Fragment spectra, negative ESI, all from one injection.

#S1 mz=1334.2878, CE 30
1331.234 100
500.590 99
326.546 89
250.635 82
Best ion formula, uncertain: C84H169N2O8-. This ion alone may not settle the call. Much of the strong signal is not assigned to this ion. Eluted at 19.1 min.

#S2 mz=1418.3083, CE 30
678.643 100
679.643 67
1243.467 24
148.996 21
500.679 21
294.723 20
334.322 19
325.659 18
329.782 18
Best ion formula, uncertain: C88H173N2O10-. This ion alone may not settle the call. Much of the strong signal is not assigned to this ion. Eluted at 19.2 min.

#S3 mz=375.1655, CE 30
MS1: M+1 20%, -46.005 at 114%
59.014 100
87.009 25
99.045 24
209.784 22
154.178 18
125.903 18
Best ion formula, uncertain: C17H27O9-. Confidence 0.62. Eluted at 19.1 min.
Peaks:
- m/z 59.014 C2H3O2-
- m/z 87.009 C3H3O3-
- m/z 99.045 C5H7O2-

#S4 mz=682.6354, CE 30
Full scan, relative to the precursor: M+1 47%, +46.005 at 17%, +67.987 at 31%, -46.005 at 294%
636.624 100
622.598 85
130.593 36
Best ion formula, uncertain: C42H84NO5-. A better scan would help confirm this. Eluted at 19.1 min.

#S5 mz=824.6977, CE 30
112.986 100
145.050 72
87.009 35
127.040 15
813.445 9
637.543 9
Formula: undetermined. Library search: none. The spectrum may be mixed. Eluted at 19.2 min.

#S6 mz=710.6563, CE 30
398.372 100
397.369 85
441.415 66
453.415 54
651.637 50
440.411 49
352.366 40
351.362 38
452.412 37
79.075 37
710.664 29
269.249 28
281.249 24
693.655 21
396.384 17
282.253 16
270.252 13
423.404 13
Best ion formula, uncertain: C44H86NO5-. The selected precursor is its M+2 isotope peak. Eluted at 19.2 min.

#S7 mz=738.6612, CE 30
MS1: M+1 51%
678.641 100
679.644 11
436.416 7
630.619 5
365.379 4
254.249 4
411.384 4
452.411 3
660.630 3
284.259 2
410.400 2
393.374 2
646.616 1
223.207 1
Ion C45H88NO6-, likely [M+CH3COO]- of C43H85NO4; structure open. Class: Sphingolipids. Confidence 0.99. Eluted at 19.2 min.
Peaks:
- m/z 254.249 C16H32NO-
- m/z 365.379 C25H49O-
- m/z 436.416 C28H54NO2-
- m/z 630.619 C42H80NO2-
- m/z 678.641 C43H84NO4- (loss of C2H4O2)

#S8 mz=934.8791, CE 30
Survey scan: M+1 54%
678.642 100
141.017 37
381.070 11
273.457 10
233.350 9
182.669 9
Best ion formula, uncertain: C59H116NO6-. A better scan would help confirm this. Confidence 0.87. Eluted at 19.2 min.
Peaks:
- m/z 678.642 C43H84NO4-

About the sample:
Organism or sample type: Caenorhabditis elegans
Acquired on: Thermo Orbitrap ID-X Tribrid
Run details: method: negative mode lipidomics, C18; medium: NGM plates with OP50, 51 mM NaCl; time: day 1 adult; genotype: wild type; material: whole worms (day 1 adults); sample source: C.Elegans tissue
Data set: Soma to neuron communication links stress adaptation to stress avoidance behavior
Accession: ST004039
